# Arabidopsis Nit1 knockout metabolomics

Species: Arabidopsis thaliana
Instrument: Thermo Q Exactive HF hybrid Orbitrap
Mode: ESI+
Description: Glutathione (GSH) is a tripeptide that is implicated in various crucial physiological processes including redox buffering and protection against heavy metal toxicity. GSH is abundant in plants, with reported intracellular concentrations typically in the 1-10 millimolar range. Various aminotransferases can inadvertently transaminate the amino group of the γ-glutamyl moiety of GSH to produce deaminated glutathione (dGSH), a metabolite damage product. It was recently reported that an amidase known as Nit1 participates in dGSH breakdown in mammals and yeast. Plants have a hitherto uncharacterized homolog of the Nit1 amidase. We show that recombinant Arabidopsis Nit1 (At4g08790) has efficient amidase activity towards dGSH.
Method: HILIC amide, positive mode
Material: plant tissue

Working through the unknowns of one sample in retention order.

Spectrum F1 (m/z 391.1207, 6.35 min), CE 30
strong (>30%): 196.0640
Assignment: Likely MES, O=S(=O)(O)CCN1CCOCC1 (C6H13NO4S, [2M+H]+). Another ion of the same compound would help confirm this.
Fragment ions: 196.0640 C6H14NO4S+

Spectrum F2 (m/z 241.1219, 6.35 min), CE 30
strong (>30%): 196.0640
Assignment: The ion is C8H21N2O4S+. A better scan would help confirm this.
Fragment ions: 196.0640 C6H14NO4S+ (C2H7N lost)

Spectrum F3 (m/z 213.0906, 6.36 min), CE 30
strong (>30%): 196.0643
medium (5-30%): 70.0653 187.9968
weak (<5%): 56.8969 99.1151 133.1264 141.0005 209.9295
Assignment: Ion formula probably C6H17N2O4S+.
Fragment ions: 70.0653 C4H8N+; 196.0643 C6H14NO4S+ (NH3 lost)
Candidates, with the chance of each: MES, O=S(=O)(O)CCN1CCOCC1 as [M+NH4]+ 30%; NCCC(O)CNCCS(=O)(=O)O as [M+H]+ (in silico) 5%; NCCCNCC(O)CS(=O)(=O)O as [M+H]+ (in silico) 4%; NCCN(CCO)CCS(=O)(=O)O as [M+H]+ (in silico) 3%; other 58%

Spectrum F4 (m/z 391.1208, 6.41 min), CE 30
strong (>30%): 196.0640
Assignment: Likely MES, O=S(=O)(O)CCN1CCOCC1 (C6H13NO4S, [2M+H]+). Another ion of the same compound would help confirm this.
Fragment ions: 196.0640 C6H14NO4S+

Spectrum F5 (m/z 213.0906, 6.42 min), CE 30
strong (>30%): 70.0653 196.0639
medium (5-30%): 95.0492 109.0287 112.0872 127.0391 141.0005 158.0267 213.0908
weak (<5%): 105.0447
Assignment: Ion formula probably C6H17N2O4S+.
Fragment ions: 70.0653 C4H8N+; 95.0492 C6H7O+; 109.0287 C6H5O2+; 196.0639 C6H14NO4S+ (NH3 lost); 213.0908 C6H17N2O4S+ (precursor)
Candidates, with the chance of each: MES, O=S(=O)(O)CCN1CCOCC1 as [M+NH4]+ 30%; NCCC(O)CNCCS(=O)(=O)O as [M+H]+ (in silico) 5%; NCCCNCC(O)CS(=O)(=O)O as [M+H]+ (in silico) 4%; NCCN(CCO)CCS(=O)(=O)O as [M+H]+ (in silico) 3%; other 58%

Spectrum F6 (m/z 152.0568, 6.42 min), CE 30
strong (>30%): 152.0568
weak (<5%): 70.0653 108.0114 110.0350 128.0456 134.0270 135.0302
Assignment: The ion is C5H6N5O+.

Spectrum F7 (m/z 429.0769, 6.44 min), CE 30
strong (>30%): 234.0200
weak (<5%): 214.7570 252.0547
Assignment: Ion formula probably C12H26KN2O8S2+. Another ion of the same compound would help confirm this.
Fragment ions: 234.0200 C6H13KNO4S+

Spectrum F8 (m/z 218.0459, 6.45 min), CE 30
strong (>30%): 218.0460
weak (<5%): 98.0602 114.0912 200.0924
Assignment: [M+Na]+ of C6H13NO4S; probably MES, O=S(=O)(O)CCN1CCOCC1 or a near isomer. A better scan would help confirm this.
Fragment ions: 98.0602 C5H8NO+; 114.0912 C6H12NO+; 218.0460 C6H13NNaO4S+ (precursor)
Candidates for C6H13NO4S [M+Na]+, with the chance of each: MES, O=S(=O)(O)CCN1CCOCC1 16%; other 84%

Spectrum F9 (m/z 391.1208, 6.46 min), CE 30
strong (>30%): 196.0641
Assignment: Likely MES, O=S(=O)(O)CCN1CCOCC1 (C6H13NO4S, [2M+H]+). Another ion of the same compound would help confirm this.
Fragment ions: 196.0641 C6H14NO4S+

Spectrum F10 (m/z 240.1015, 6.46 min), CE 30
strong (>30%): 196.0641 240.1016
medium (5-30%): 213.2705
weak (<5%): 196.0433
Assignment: Formula candidates: C7H18N3O4S+ (score 0.63, explains 55%). If right, neutral C7H17N3O4S, [M+H]+. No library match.

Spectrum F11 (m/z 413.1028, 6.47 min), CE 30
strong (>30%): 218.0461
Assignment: [2M+Na]+ of C6H13NO4S; a weak lead is MES, O=S(=O)(O)CCN1CCOCC1 or something close to it. Another ion of the same compound would help confirm this.
Fragment ions: 218.0461 C6H13NNaO4S+

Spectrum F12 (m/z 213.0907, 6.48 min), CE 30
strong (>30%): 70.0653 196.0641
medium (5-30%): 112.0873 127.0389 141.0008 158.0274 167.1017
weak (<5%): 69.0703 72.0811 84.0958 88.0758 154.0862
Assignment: Ion formula probably C6H17N2O4S+. A better scan would help confirm this.
Fragment ions: 70.0653 C4H8N+; 72.0811 C4H10N+; 88.0758 C4H10NO+; 196.0641 C6H14NO4S+ (NH3 lost)
Candidates, with the chance of each: MES, O=S(=O)(O)CCN1CCOCC1 as [M+NH4]+ 26%; NCCC(O)CNCCS(=O)(=O)O as [M+H]+ (in silico) 3%; NCCCNCC(O)CS(=O)(=O)O as [M+H]+ (in silico) 3%; other 68%

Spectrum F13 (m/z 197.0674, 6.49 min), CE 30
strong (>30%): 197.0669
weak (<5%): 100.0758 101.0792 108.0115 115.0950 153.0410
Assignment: The ion is C6H14NO4S+. The selected precursor is its M+1 isotope peak.

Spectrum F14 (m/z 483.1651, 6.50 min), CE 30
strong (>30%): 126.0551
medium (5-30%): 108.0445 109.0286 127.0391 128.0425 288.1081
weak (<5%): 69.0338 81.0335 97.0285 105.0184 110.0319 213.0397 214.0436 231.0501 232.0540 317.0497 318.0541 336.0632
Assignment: Fragments with one fitting formula: 127.0391 C6H7O3+, 126.0551 C6H8NO2+, 109.0286 C6H5O2+, 108.0445 C6H6NO+. No formula scored well. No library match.

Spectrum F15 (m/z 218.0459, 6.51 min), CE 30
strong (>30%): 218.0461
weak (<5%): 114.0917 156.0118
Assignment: [M+Na]+ of C6H13NO4S; probably MES, O=S(=O)(O)CCN1CCOCC1 or a near isomer. A better scan would help confirm this.
Fragment ions: 114.0917 C6H12NO+; 218.0461 C6H13NNaO4S+ (precursor)
Candidates for C6H13NO4S [M+Na]+, with the chance of each: MES, O=S(=O)(O)CCN1CCOCC1 16%; other 84%

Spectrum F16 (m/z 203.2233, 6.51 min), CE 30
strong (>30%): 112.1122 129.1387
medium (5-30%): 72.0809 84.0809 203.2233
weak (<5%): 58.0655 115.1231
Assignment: Likely formula C10H26N4 ([M+H]+, ion C10H27N4+). Likely class: Organonitrogen compounds.
Fragment ions: 58.0655 C3H8N+; 72.0809 C4H10N+; 84.0809 C5H10N+; 129.1387 C7H17N2+ (C3H10N2 lost); 203.2233 C10H27N4+ (precursor)
Candidates for C10H26N4 [M+H]+, with the chance of each: Spermine, NCCCNCCCCNCCCN 30%; other 70%

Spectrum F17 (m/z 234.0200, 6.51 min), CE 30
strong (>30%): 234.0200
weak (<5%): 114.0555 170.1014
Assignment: The ion is C6H13KNO4S+. Another ion of the same compound would help confirm this.

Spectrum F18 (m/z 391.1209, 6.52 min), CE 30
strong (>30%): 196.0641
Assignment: Likely MES, O=S(=O)(O)CCN1CCOCC1 (C6H13NO4S, [2M+H]+). Another ion of the same compound would help confirm this.
Fragment ions: 196.0641 C6H14NO4S+

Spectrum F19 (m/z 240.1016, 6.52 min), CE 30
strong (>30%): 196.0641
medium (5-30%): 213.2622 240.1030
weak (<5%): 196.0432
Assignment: Formula candidates: C7H18N3O4S+ (score 0.58, explains 57%). If right, neutral C7H17N3O4S, [M+H]+. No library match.

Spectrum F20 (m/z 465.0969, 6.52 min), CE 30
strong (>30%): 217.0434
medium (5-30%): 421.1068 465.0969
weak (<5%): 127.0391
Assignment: [M+H]+ of C20H20N2O9S; a weak lead is Hydroxycamalexin-#1 O-Malonylhexoside, O=C(O)CC(=O)OCC1OC(Oc2ccc3[nH]cc(-c4nccs4)c3c2)C(O)C(O)C1O or something close to it. Likely class: Indoles and derivatives.
Fragment ions: 217.0434 C11H9N2OS+; 421.1068 C19H21N2O7S+ (CO2 lost); 465.0969 C20H21N2O9S+ (precursor)
Candidates for C20H20N2O9S [M+H]+, with the chance of each: Hydroxycamalexin-#1 O-Malonylhexoside, O=C(O)CC(=O)OCC1OC(Oc2ccc3[nH]cc(-c4nccs4)c3c2)C(O)C(O)C1O 66%; O=C(O)CC(=O)OCC1OC(Oc2cccc3[nH]cc(-c4nccs4)c23)C(O)C(O)C1O (in silico) 3%; other 31%

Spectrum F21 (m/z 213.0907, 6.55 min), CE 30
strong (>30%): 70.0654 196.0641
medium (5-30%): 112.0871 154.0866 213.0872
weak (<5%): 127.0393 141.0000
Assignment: Ion formula probably C6H17N2O4S+. A better scan would help confirm this.
Fragment ions: 70.0654 C4H8N+; 196.0641 C6H14NO4S+ (NH3 lost)
Candidates, with the chance of each: MES, O=S(=O)(O)CCN1CCOCC1 as [M+NH4]+ 26%; NCCC(O)CNCCS(=O)(=O)O as [M+H]+ (in silico) 3%; NCCCNCC(O)CS(=O)(=O)O as [M+H]+ (in silico) 3%; other 68%

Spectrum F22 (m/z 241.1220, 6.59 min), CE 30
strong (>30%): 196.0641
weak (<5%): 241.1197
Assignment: The ion is C8H21N2O4S+. A better scan would help confirm this.
Fragment ions: 196.0641 C6H14NO4S+ (C2H7N lost); 241.1197 C8H21N2O4S+ (precursor)

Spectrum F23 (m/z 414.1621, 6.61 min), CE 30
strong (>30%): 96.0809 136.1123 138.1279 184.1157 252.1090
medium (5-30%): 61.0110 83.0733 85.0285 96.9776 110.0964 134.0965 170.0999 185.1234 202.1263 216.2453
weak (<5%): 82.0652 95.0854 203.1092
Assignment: Likely formula C16H31NO7S2 ([M+H]+, ion C16H32NO7S2+). Likely class: Organooxygen compounds.
Fragment ions: 61.0110 C2H5S+; 85.0285 C4H5O2+; 96.0809 C6H10N+; 96.9776 CH5OS2+; 110.0964 C7H12N+; 134.0965 C9H12N+; 136.1123 C9H14N+; 138.1279 C9H16N+; 170.0999 C9H16NS+; 184.1157 C10H18NS+; 202.1263 C10H20NOS+; 252.1090 C10H22NO2S2+
Candidates for C16H31NO7S2 [M+H]+, with the chance of each: CS(=O)CCCCCCCCC(=NO)SC1OC(CO)C(O)C(O)C1O 15%; other 85%

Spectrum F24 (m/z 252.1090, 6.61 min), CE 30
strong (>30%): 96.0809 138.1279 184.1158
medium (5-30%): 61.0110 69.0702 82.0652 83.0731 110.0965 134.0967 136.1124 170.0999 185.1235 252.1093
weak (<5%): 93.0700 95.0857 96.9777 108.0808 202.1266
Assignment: Ion formula probably C10H22NO2S2+. Another ion of the same compound would help confirm this.
Fragment ions: 61.0110 C2H5S+; 69.0702 C5H9+; 82.0652 C5H8N+; 93.0700 C7H9+; 95.0857 C7H11+; 96.0809 C6H10N+; 110.0965 C7H12N+; 134.0967 C9H12N+; 136.1124 C9H14N+; 138.1279 C9H16N+; 170.0999 C9H16NS+ (CH6O2S lost); 184.1158 C10H18NS+ (H4O2S lost); 202.1266 C10H20NOS+ (H2OS lost); 252.1093 C10H22NO2S2+ (precursor)

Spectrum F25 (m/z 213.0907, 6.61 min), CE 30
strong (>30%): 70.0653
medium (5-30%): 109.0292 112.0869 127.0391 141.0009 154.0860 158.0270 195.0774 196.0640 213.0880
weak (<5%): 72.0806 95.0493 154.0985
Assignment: Ion formula probably C6H17N2O4S+. A better scan would help confirm this.
Fragment ions: 70.0653 C4H8N+; 109.0292 C6H5O2+; 196.0640 C6H14NO4S+ (NH3 lost)
Candidates, with the chance of each: MES, O=S(=O)(O)CCN1CCOCC1 as [M+NH4]+ 26%; NCCC(O)CNCCS(=O)(=O)O as [M+H]+ (in silico) 3%; NCCCNCC(O)CS(=O)(=O)O as [M+H]+ (in silico) 3%; other 68%
